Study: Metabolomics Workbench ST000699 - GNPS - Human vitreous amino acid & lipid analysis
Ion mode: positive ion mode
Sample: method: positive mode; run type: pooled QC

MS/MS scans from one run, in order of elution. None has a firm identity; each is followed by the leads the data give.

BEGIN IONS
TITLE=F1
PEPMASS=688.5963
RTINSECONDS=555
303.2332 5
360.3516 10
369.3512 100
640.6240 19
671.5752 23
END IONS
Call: A weak lead: CE 20:5, C47H74O2, [M+NH4]+. (p = 0.67).
Fragment ions: 671.5752 = C47H75O2+ loss of NH3; 369.3512 = C27H45+; 303.2332 = C20H31O2+

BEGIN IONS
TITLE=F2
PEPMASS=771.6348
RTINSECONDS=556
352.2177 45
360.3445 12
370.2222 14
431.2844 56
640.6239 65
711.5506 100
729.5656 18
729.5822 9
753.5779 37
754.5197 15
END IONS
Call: Ion formula probably C51H83N2O3+. Another ion of the same compound would help confirm this.

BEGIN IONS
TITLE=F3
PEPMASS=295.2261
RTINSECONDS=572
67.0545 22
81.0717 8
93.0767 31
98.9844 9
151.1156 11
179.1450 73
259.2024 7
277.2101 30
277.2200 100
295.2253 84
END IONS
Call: Ion formula C18H31O3+; adduct and structure open. Much of the strong signal is not assigned to this ion.

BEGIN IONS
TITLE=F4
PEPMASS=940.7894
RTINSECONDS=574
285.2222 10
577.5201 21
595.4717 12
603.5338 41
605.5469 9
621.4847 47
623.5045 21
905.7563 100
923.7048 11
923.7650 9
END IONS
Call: Ion formula probably C59H106NO7+.
Fragment ions: 923.7650 = C59H103O7+ loss of NH3; 905.7563 = C59H101O6+ loss of H2O + NH3; 623.5045 = C41H67O4+; 603.5338 = C39H71O4+; 595.4717 = C39H63O4+; 577.5201 = C37H69O4+; 285.2222 = C20H29O+

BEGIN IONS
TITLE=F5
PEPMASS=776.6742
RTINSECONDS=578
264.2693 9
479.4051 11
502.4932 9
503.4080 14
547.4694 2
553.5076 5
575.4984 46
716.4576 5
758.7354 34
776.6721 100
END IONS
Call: Ion formula probably C48H90NO6+. This scan alone may not settle the call.

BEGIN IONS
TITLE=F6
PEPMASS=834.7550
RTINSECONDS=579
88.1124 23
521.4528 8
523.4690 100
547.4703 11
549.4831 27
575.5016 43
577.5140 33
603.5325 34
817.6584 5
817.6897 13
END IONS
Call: Ion formula probably C52H100NO6+. This scan alone may not settle the call.

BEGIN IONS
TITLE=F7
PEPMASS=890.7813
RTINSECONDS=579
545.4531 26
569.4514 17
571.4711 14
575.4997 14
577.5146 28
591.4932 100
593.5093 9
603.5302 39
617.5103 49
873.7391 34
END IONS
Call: Ion formula C55H104NO7+; adduct and structure open. This scan alone may not settle the call.

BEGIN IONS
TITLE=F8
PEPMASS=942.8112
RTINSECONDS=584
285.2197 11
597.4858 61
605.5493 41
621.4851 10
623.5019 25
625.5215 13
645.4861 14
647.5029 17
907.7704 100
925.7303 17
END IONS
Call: Ion formula probably C59H108NO7+. (p = 0.54).
Fragment ions: 907.7704 = C59H103O6+ loss of H2O + NH3; 625.5215 = C41H69O4+; 605.5493 = C39H73O4+; 597.4858 = C39H65O4+

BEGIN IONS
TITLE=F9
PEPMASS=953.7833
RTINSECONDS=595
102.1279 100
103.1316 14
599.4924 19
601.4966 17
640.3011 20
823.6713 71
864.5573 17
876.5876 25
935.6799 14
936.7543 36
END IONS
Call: Ion formula probably C59H105N2O7+. Another ion of the same compound would help confirm this. (p = 0.77).
Fragment ions: 823.6713 = C52H89NO6+•; 601.4966 = C37H65N2O4+; 102.1279 = C6H16N+

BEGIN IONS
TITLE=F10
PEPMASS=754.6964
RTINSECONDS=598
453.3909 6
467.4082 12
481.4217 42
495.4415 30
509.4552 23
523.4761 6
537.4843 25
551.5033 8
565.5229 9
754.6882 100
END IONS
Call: Ion formula C46H92NO6+; adduct and structure open. (p = 1.00).
Fragment ions: 754.6882 = precursor; 565.5229 = C36H69O4+; 551.5033 = C35H67O4+; 523.4761 = C33H63O4+; 509.4552 = C32H61O4+; 495.4415 = C31H59O4+; 467.4082 = C29H55O4+

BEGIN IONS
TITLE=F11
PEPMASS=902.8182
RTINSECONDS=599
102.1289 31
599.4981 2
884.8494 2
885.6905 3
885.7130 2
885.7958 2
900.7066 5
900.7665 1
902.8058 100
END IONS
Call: Ion formula probably C57H108NO6+. Likely class: Glycerolipids. This scan alone may not settle the call. (p = 0.73).
Fragment ions: 885.7958 = C57H105O6+ loss of NH3

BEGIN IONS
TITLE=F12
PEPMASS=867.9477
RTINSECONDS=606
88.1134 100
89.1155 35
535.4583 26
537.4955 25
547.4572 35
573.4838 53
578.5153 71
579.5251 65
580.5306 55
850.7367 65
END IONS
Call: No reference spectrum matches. Formula: undetermined. Fragments with one fitting formula: 88.1134 C5H14N+.

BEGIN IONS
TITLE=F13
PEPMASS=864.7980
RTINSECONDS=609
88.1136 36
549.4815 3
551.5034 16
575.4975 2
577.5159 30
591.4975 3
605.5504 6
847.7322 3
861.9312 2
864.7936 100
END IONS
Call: Ion formula probably C54H106NO6+. The call may need more than this one scan.

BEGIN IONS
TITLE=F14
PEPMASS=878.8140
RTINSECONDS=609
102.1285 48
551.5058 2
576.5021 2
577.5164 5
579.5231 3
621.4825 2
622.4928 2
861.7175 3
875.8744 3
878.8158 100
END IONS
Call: Ion formula C55H108NO6+; adduct and structure open. Likely class: Glycerolipids. This scan alone may not settle the call. (p = 0.98).
Fragment ions: 878.8158 = precursor; 577.5164 = C37H69O4+; 551.5058 = C35H67O4+

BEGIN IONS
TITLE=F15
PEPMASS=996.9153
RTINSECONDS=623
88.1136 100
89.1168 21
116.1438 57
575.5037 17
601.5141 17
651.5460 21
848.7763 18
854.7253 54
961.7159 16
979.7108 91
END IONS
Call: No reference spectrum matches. Formula: undetermined. Fragments with one fitting formula: 116.1438 C7H18N+.

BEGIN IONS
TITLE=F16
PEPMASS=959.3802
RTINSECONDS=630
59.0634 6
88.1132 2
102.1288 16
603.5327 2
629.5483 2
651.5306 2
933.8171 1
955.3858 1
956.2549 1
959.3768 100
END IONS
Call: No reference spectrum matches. Formula: undetermined. Fragments with one fitting formula: 102.1288 C6H16N+, 88.1132 C5H14N+.

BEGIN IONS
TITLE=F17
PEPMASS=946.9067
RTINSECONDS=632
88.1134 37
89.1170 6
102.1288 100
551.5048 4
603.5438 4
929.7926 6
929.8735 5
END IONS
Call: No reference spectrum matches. Formula: undetermined. Fragments with one fitting formula: 102.1288 C6H16N+, 88.1134 C5H14N+.

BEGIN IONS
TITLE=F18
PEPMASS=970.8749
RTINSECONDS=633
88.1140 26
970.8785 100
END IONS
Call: Ion formula probably C62H116NO6+.

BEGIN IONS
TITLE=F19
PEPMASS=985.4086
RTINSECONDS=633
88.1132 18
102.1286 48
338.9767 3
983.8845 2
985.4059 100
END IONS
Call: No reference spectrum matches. Formula: undetermined. Fragments with one fitting formula: 102.1286 C6H16N+, 88.1132 C5H14N+.

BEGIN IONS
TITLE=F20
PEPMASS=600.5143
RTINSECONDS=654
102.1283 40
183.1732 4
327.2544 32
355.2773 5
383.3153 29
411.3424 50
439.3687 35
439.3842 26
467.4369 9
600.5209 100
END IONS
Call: Ion formula C35H70NO6+; adduct and structure open. Likely class: Glycerolipids. (p = 1.00).
Fragment ions: 600.5209 = precursor; 383.3153 = C23H43O4+; 327.2544 = C19H35O4+

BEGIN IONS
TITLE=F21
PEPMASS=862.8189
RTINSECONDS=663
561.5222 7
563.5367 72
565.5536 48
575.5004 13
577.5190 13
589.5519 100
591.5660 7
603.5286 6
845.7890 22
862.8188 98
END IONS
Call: Ion formula probably C55H108NO5+. Another ion of the same compound would help confirm this.

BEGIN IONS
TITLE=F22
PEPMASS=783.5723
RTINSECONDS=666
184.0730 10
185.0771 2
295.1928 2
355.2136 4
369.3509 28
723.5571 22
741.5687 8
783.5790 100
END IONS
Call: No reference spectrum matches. Formula: undetermined. Neutral losses: C2H2O to 741.5687, C2H4O2 to 723.5571.

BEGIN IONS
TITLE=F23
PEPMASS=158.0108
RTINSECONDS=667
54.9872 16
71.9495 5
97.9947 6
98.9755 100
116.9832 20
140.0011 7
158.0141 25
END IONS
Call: Reads as inorganic or metal-containing ion. (p = 0.80)

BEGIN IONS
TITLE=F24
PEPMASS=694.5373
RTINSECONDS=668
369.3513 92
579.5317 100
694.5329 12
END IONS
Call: Ion formula probably C37H77NO8P+. This scan alone may not settle the call.

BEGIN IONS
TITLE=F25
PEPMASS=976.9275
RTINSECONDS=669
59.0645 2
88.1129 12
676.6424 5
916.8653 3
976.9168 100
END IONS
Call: Ion formula probably C62H122NO6+. Likely class: Glycerolipids. (p = 0.78).
Fragment ions: 916.8653 = C59H114NO5+ loss of C3H8O

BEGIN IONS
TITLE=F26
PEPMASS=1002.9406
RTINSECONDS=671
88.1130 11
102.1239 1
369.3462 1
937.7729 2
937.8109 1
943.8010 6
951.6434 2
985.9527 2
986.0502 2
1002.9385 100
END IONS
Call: Ion formula probably C64H124NO6+.

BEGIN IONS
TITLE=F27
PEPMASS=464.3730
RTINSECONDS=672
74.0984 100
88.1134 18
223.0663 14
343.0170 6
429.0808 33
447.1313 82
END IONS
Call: Ion formula probably C28H50NO4+. This scan alone may not settle the call. Much of the strong signal is not assigned to this ion.

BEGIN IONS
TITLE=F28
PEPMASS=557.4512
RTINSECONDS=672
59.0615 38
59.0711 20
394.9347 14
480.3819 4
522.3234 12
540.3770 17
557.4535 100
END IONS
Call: Ion formula C31H61N2O6+; adduct and structure open. Another ion of the same compound would help confirm this.

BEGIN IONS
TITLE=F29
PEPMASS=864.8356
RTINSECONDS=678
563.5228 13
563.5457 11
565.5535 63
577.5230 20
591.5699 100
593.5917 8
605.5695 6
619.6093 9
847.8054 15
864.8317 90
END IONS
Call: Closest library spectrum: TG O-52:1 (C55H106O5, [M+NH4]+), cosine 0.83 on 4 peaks; too weak to name it. Formula: undetermined.

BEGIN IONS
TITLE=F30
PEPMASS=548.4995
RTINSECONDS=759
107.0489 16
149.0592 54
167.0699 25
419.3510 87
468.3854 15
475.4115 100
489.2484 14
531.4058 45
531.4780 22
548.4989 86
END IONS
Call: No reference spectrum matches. Formula: undetermined. Neutral losses: NH3 to 531.4780.

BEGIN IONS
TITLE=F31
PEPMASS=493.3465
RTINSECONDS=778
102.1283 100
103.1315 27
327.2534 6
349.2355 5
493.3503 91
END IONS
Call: Ion formula C27H50NaO6+; adduct and structure open. Much of the strong signal is not assigned to this ion.

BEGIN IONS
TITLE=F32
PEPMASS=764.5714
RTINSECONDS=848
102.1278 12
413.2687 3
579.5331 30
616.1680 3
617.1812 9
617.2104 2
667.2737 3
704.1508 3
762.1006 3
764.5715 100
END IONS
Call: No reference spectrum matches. Formula: undetermined. Fragments with one fitting formula: 102.1278 C6H16N+.

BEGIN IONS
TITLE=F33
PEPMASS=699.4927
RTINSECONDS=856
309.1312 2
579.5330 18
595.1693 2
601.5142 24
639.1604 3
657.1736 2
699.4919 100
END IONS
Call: C37H73NaO8P+; most likely C37H73O8P as [M+Na]+. No structure assigned. (p = 0.81).
Fragment ions: 699.4919 = precursor; 601.5142 = C37H70NaO4+ loss of H3PO4; 579.5330 = C35H72NaO4+

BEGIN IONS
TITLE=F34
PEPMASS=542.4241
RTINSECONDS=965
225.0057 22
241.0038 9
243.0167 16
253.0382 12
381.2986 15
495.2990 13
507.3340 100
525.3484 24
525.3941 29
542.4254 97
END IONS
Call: Ion formula probably C27H60NO9+. The call may need more than this one scan.
